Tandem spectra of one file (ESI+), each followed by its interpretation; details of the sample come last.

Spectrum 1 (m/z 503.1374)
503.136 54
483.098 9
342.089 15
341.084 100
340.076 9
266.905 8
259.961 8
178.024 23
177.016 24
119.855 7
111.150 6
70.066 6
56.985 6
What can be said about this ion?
Likely formula C19H28O14 ([M+Na]+, ion C19H28NaO14+). RT 25 s.

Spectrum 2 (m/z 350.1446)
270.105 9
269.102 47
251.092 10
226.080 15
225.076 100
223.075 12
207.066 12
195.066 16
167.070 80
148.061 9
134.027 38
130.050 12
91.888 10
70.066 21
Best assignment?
Ion formula probably C14H24NO9+. RT 33 s.
Peak assignments: 70.066 C4H8N+; 130.050 C5H8NO3+; 148.061 C5H10NO4+; 167.070 C9H11O3+; 207.066 C11H11O4+; 225.076 C11H13O5+; 251.092 C13H15O5+; 269.102 C13H17O6+

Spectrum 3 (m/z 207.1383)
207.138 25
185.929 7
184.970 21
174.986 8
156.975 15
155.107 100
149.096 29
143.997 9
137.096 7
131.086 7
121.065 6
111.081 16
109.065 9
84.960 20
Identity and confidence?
Ion formula probably C13H19O2+. RT 79 s.
Peak assignments: 109.065 C7H9O+; 111.081 C7H11O+; 121.065 C8H9O+; 131.086 C10H11+; 137.096 C9H13O+; 149.096 C10H13O+; 155.107 C9H15O2+; 207.138 C13H19O2+ (precursor)

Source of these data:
Source: Homo sapiens
MS platform: Q Exactive
Study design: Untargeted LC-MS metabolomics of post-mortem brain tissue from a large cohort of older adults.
Material: brain tissue
Data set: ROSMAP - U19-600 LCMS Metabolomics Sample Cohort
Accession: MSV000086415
